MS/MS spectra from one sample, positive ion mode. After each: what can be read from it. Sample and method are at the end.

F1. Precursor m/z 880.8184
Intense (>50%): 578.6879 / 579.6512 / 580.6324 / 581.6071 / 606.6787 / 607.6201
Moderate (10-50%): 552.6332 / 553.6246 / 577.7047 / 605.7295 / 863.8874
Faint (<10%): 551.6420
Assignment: Ion formula probably C55H108NO6+. What was isolated is the M+2 isotope of that ion. Retention time: 71.8 min.

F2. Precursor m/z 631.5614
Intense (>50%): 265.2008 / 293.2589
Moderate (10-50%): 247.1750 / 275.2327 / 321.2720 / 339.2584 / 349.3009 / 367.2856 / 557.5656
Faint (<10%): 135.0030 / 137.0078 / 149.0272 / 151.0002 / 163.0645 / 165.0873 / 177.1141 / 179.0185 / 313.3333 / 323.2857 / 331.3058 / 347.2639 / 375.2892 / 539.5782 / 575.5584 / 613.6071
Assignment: The ion is C41H75O4+. This scan alone may not settle the call. Retention time: 72.0 min.

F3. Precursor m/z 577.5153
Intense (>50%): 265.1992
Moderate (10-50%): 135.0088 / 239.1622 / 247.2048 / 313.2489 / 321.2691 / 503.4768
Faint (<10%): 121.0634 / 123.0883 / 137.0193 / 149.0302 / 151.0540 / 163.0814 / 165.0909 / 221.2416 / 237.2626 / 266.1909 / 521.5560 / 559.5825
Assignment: Ion formula probably C37H69O4+. This scan alone may not settle the call. Retention time: 72.5 min.

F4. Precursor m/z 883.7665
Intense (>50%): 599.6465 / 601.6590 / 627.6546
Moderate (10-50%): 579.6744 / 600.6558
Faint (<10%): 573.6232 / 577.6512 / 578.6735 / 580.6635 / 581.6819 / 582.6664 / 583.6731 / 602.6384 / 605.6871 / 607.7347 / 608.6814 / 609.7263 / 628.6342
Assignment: The ion is C55H104NaO6+. This scan alone may not settle the call. Retention time: 72.0 min.

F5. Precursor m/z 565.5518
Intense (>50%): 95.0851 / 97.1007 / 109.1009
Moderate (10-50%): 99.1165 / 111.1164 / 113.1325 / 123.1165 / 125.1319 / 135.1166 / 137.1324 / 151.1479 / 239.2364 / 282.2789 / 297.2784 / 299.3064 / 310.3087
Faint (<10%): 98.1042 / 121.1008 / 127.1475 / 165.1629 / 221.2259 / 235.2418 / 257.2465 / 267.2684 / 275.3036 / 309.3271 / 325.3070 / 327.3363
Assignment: Candidate ion formulas, none certain: C37H73O3+ (score 0.68, explains 81%). If right, neutral C37H72O3, [M+H]+. Assuming C37H73O3+: assigned ions: 297.2784 C19H37O2+, 267.2684 C18H35O+, 257.2465 C16H33O2+, 239.2364 C16H31O+, 235.2418 C17H31+, 221.2259 C16H29+, 165.1629 C12H21+, 151.1479 C11H19+, 137.1324 C10H17+, 135.1166 C10H15+, 127.1475 C9H19+, 125.1319 C9H17+, 123.1165 C9H15+, 121.1008 C9H13+, 113.1325 C8H17+, 111.1164 C8H15+, 109.1009 C8H13+, 99.1165 C7H15+, 97.1007 C7H13+, 95.0851 C7H11+. Retention time: 72.2 min.

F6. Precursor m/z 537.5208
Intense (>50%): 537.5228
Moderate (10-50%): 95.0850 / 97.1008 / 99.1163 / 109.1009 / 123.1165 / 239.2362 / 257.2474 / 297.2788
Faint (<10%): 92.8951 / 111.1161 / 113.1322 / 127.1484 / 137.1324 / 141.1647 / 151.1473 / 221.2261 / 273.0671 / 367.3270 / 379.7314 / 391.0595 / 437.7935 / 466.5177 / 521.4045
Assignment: Candidate ion formulas, none certain: C35H69O3+ (score 0.83, explains 82%). If right, neutral C35H68O3, [M+H]+. Assuming C35H69O3+: main product ions: 297.2788 C19H37O2+, 257.2474 C16H33O2+, 239.2362 C16H31O+, 221.2261 C16H29+, 151.1473 C11H19+, 137.1324 C10H17+, 127.1484 C9H19+, 123.1165 C9H15+, 113.1322 C8H17+, 111.1161 C8H15+, 109.1009 C8H13+, 99.1163 C7H15+, 97.1008 C7H13+, 95.0850 C7H11+. Retention time: 72.4 min.

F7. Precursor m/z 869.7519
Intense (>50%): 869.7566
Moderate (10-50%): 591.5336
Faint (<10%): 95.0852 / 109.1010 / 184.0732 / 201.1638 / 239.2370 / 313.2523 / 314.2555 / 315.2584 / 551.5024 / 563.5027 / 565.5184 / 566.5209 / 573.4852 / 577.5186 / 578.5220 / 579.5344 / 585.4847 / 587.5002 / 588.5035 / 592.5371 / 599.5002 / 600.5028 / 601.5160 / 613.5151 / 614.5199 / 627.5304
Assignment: Low-mass fragments fit 109.1010 C8H13+, 95.0852 C7H11+. Retention time: 71.6 min.

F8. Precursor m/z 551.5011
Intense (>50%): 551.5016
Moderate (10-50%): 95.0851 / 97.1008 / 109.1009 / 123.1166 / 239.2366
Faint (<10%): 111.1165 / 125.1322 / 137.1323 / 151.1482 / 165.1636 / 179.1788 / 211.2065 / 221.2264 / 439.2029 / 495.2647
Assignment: The ion is C35H67O4+. Class: Glycerolipids. Confidence 1.00. Retention time: 72.2 min.
Assigned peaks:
551.5016 = C35H67O4+ precursor
239.2366 = C16H31O+
221.2264 = C16H29+
165.1636 = C12H21+
151.1482 = C11H19+
137.1323 = C10H17+
125.1322 = C9H17+
123.1166 = C9H15+
111.1165 = C8H15+
109.1009 = C8H13+
97.1008 = C7H13+
95.0851 = C7H11+

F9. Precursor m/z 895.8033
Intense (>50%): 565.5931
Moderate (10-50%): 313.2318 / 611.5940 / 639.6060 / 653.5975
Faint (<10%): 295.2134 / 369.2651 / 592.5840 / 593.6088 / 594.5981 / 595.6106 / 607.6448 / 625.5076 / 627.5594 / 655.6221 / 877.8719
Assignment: C59H107O5+; most likely C59H106O5 as [M+H]+. No structure assigned. Class: Glycerolipids. This scan alone may not settle the call. Confidence 0.88. Retention time: 72.4 min.
Assigned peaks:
655.6221 = C41H83O5+
639.6060 = C44H79O2+
611.5940 = C39H79O4+
565.5931 = C38H77O2+

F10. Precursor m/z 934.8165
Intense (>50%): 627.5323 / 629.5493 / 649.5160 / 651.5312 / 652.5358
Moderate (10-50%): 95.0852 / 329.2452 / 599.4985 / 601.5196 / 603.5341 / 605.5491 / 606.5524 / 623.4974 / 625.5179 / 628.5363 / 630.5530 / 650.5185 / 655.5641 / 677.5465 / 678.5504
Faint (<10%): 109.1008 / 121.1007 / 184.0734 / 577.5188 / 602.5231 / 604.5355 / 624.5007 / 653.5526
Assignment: Ion formula probably C61H108NO5+. Retention time: 71.5 min.
Assigned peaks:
677.5465 = C45H73O4+
655.5641 = C43H75O4+
651.5312 = C43H71O4+
649.5160 = C43H69O4+
629.5493 = C41H73O4+
627.5323 = C41H71O4+
625.5179 = C41H69O4+
605.5491 = C39H73O4+
603.5341 = C39H71O4+
601.5196 = C39H69O4+
577.5188 = C37H69O4+
121.1007 = C9H13+
109.1008 = C8H13+
95.0852 = C7H11+

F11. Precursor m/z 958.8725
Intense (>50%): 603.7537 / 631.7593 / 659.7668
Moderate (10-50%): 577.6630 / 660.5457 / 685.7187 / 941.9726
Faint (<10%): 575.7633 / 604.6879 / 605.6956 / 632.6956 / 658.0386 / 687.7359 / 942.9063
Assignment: Ion formula probably C61H116NO6+. Retention time: 72.5 min.

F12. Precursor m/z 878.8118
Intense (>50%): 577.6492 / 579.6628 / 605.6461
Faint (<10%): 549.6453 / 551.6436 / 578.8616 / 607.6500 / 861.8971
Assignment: Ion formula probably C55H108NO6+. Confidence 0.68. Retention time: 72.2 min.

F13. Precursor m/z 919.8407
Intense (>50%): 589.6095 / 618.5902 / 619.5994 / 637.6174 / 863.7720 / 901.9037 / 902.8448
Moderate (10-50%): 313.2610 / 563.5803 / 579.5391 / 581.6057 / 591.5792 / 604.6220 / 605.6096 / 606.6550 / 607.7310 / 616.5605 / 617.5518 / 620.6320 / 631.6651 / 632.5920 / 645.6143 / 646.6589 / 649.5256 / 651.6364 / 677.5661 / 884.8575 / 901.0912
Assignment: Ion formula probably C57H111N2O6+. Another ion of the same compound would help confirm this. Retention time: 71.9 min.

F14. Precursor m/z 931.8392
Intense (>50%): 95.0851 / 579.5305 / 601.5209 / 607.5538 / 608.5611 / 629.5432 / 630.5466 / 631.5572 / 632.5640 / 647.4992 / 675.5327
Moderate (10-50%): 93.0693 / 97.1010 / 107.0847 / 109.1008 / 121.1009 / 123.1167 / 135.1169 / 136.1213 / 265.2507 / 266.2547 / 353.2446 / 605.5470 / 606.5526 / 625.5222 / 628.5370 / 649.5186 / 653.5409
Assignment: Low-mass fragments fit 135.1169 C10H15+, 123.1167 C9H15+, 121.1009 C9H13+, 109.1008 C8H13+, 107.0847 C8H11+, 97.1010 C7H13+, 95.0851 C7H11+, 93.0693 C7H9+. Retention time: 71.6 min.

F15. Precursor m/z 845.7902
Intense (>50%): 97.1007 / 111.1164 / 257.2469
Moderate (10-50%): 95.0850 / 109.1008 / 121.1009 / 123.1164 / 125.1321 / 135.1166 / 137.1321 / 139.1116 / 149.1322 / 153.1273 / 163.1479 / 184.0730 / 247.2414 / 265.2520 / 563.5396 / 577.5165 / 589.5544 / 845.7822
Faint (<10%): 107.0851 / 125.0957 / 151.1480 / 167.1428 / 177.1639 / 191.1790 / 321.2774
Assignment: Low-mass fragments fit 167.1428 C11H19O+, 163.1479 C12H19+, 153.1273 C10H17O+, 151.1480 C11H19+, 149.1322 C11H17+, 139.1116 C9H15O+, 137.1321 C10H17+, 135.1166 C10H15+, 125.1321 C9H17+, 123.1164 C9H15+, 121.1009 C9H13+, 111.1164 C8H15+, 109.1008 C8H13+, 107.0851 C8H11+, 97.1007 C7H13+, 95.0850 C7H11+. Retention time: 72.4 min.

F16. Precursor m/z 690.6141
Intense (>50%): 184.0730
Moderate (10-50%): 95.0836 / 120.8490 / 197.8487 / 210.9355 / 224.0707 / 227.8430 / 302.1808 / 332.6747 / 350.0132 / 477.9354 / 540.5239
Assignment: Candidate ion formulas, none certain: C40H85NO5P+ (score 0.09, explains 40%). Retention time: 72.2 min.

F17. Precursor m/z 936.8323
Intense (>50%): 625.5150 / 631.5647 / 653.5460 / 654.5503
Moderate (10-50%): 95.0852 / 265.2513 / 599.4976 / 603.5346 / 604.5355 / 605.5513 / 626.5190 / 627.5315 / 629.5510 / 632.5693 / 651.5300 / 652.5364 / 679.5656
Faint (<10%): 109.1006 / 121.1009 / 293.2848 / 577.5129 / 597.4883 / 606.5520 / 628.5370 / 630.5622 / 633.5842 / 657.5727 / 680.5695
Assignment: Ion formula probably C61H110NO5+. Retention time: 72.1 min.

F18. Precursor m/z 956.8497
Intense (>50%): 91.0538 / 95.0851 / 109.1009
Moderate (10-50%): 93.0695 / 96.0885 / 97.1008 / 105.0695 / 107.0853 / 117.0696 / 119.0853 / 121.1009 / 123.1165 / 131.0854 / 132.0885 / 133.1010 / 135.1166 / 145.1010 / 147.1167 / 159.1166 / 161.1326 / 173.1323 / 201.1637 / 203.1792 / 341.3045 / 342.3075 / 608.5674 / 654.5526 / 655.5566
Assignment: Ion formula probably C61H112NO6+. Retention time: 71.9 min.

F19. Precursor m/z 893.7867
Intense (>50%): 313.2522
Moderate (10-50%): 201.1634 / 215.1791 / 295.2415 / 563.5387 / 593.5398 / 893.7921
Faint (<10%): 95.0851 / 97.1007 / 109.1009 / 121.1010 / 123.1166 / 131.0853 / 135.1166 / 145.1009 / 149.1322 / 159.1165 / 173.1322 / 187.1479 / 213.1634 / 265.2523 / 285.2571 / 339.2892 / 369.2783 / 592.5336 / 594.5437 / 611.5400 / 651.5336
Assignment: Low-mass fragments fit 173.1322 C13H17+, 159.1165 C12H15+, 145.1009 C11H13+, 135.1166 C10H15+, 131.0853 C10H11+, 121.1010 C9H13+, 109.1009 C8H13+, 97.1007 C7H13+, 95.0851 C7H11+. Retention time: 71.7 min.

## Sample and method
Sample origin: Homo sapiens
MS platform: LTQ Orbitrap Velos
Study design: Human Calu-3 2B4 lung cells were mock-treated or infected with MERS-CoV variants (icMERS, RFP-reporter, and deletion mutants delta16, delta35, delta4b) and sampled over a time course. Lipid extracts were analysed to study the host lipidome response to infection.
Material: Calu-3 2B4 cells
Method: lipidomics, positive mode
Time: 0 hours
Treatment: MERS-CoV expressing RFP infection
Data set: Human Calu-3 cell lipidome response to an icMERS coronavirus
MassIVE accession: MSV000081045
